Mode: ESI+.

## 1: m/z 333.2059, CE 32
67.054;0.129 = C5H7+
69.070;0.097 = C5H9+
81.070;0.118 = C6H9+
91.054;0.091 = C7H7+
93.070;0.096 = C7H9+
95.086;0.084 = C7H11+
98.984;0.252
105.070;0.152 = C8H9+
109.101;0.088 = C8H13+
117.070;0.133 = C9H9+
129.070;0.137 = C10H9+
131.085;0.255 = C10H11+
133.066;0.089 = C9H9O+
143.086;0.096 = C11H11+
145.101;0.154 = C11H13+
147.080;0.090 = C10H11O+
147.117;0.083 = C11H15+
157.101;0.136 = C12H13+
159.080;0.095 = C11H11O+
159.117;0.101 = C12H15+
161.133;0.084 = C12H17+
167.086;0.075 = C13H11+
171.115;0.114
173.133;0.139 = C13H17+
185.097;0.089 = C13H13O+
185.133;0.125 = C14H17+
187.149;0.077
199.111;0.095 = C14H15O+
201.127;0.088 = C14H17O+
203.143;0.132 = C14H19O+
273.221;0.111
279.175;0.093 = C20H23O+ (loss of 3 H2O)
283.205;0.187
297.185;0.331 = C20H25O2+ (loss of 2 H2O)
301.216;1.000
315.194;0.599
Result: Ion formula C20H29O4+; adduct and structure open. (p = 1.00) The spectrum may be mixed. tR 12.4 min.

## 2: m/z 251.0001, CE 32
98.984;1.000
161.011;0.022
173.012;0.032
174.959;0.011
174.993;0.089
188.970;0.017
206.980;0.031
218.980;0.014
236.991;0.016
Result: Likely formula C6H13Cl2O4P ([M+H]+, ion C6H14Cl2O4P+). Class: Organic phosphoric acids and derivatives. This scan alone may not settle the call. (p = 0.89). tR 12.4 min.
Candidates for C6H13Cl2O4P [M+H]+, with the chance of each: Bis-(1-chloro-2-propyl) phosphate, CC(CCl)OP(=O)(O)OC(C)CCl 39%; something else 61%

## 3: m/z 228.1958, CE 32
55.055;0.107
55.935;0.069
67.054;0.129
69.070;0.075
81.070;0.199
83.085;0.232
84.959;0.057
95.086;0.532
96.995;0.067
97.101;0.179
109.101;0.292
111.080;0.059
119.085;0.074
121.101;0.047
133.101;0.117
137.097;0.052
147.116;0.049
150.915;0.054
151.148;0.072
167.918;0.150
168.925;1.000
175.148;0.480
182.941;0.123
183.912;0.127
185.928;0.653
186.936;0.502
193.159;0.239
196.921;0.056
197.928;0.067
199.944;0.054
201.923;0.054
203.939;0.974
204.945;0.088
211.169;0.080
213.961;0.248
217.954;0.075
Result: Ion formula C13H26NO2+; adduct and structure open. Some main peaks are unassigned, so the spectrum may be mixed. tR 12.4 min.

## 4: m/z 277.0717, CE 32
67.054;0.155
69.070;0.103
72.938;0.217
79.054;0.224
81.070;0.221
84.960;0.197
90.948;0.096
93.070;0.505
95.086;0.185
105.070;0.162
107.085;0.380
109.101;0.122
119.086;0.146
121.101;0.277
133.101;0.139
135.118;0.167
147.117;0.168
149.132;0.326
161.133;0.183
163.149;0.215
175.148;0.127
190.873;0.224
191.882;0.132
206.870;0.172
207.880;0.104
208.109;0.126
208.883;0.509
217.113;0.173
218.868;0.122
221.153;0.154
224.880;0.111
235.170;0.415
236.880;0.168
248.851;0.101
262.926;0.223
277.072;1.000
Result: Likely inorganic or metal-containing ion. This scan alone may not settle the call. (p = 0.78) The spectrum may be mixed. tR 12.4 min.

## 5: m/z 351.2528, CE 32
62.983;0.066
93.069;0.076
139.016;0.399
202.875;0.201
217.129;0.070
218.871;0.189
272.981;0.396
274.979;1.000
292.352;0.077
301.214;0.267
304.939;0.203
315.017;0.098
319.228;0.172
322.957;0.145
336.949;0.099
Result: Ion formula C21H35O4+; adduct and structure open. This scan alone may not settle the call. The spectrum may be mixed. tR 12.5 min.

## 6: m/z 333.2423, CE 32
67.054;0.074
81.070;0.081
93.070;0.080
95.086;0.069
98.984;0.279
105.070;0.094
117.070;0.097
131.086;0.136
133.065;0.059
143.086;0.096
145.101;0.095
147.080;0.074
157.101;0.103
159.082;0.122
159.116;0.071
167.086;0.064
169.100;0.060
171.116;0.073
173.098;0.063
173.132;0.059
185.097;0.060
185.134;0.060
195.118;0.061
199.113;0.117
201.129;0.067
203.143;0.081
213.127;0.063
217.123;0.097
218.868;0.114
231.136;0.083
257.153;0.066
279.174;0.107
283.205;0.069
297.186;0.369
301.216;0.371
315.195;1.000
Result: Tentative composition C21H33O3+. The spectrum may be mixed. tR 12.5 min.

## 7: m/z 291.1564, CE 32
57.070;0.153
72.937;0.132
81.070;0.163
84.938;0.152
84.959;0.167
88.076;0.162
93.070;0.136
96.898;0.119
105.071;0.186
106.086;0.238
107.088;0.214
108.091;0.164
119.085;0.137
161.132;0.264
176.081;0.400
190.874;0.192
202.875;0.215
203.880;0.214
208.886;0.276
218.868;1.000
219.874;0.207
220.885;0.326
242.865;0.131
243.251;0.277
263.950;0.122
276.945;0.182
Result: Likely inorganic or metal-containing ion. This scan alone may not settle the call. (p = 0.78) The spectrum may be mixed. tR 12.5 min.

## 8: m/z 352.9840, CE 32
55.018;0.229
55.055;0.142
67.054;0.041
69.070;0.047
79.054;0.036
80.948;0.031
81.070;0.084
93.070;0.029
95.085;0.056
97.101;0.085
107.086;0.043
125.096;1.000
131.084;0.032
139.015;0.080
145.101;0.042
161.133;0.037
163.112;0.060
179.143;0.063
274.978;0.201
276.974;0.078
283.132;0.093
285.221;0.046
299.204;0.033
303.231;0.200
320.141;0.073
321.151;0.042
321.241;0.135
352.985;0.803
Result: Likely inorganic or metal-containing ion. This scan alone may not settle the call. (p = 0.78) The spectrum may be mixed. tR 12.5 min.

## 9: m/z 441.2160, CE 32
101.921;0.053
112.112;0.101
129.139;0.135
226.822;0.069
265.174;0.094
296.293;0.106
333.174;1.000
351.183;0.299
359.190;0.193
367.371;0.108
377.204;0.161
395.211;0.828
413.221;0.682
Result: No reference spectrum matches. Formula candidates: C20H33N4O5S+ 0.21. Neutral losses: CO to 413.221, CH2O2 to 395.211. Fragments with one fitting formula: 129.139 C7H17N2+, 112.112 C7H14N+. tR 12.5 min.

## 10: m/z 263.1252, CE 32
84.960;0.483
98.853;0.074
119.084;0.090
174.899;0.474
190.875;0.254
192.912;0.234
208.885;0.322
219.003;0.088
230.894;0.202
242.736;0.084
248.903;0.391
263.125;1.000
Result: Likely inorganic or metal-containing ion. (p = 0.80) The spectrum may be mixed. tR 12.5 min.

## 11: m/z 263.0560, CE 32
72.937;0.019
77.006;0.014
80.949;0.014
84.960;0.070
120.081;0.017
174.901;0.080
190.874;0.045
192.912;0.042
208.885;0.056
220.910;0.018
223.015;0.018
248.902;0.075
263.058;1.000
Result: Likely inorganic or metal-containing ion. (p = 0.80). tR 12.5 min.

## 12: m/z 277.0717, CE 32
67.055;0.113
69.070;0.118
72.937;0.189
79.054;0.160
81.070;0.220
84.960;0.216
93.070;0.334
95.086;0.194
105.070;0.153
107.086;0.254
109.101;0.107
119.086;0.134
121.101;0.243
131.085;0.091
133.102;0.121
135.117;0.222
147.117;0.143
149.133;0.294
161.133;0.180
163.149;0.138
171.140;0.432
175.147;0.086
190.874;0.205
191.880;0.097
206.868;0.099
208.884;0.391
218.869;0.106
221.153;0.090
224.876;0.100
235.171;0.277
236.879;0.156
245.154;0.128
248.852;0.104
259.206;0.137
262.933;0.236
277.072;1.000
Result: Likely inorganic or metal-containing ion. This scan alone may not settle the call. (p = 0.78) The spectrum may be mixed. tR 12.5 min.

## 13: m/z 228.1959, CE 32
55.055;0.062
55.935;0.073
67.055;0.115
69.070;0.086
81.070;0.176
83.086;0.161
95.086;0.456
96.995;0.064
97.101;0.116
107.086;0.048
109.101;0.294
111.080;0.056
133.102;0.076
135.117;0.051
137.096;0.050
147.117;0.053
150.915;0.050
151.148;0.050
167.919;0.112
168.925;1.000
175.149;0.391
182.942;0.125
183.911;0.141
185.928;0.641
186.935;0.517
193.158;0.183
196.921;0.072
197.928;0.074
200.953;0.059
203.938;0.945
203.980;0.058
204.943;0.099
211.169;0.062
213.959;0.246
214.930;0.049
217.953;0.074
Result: Tentative composition C13H26NO2+. This spectrum alone may not be enough to confirm it. Some main peaks are unassigned, so the spectrum may be mixed. The spectrum may be mixed. tR 12.5 min.

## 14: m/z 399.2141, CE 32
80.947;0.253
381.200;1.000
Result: Tentative composition C22H32NaO5+. This scan alone may not settle the call. tR 12.5 min.

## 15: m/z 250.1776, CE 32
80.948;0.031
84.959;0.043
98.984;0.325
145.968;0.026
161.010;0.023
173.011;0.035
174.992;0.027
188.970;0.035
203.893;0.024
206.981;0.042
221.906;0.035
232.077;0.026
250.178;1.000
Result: Ion formula C13H25NNaO2+; adduct and structure open. This ion alone may not settle the call. tR 12.5 min.

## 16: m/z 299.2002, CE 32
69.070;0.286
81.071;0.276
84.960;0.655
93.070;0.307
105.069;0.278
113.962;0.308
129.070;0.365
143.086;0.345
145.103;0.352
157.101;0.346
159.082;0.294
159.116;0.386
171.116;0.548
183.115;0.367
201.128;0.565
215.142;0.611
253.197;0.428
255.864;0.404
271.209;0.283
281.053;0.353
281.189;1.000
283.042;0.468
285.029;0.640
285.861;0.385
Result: Ion formula C20H27O2+; adduct and structure open. This scan alone may not settle the call. The spectrum may be mixed. tR 12.5 min.

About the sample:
Sample origin: Homo sapiens
Instrument: Thermo Q Exactive HF-X Orbitrap
Study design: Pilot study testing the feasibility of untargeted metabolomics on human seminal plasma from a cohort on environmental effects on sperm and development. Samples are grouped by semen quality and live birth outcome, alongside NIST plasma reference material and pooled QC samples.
This injection: clinical group: normal semen quality; birth outcome: Not-live birth; material: seminal plasma; chromatography: Reversed phase; Acquity UPLC HSS T3 C18 (100 x 2.1mm, 1.8um)
Title: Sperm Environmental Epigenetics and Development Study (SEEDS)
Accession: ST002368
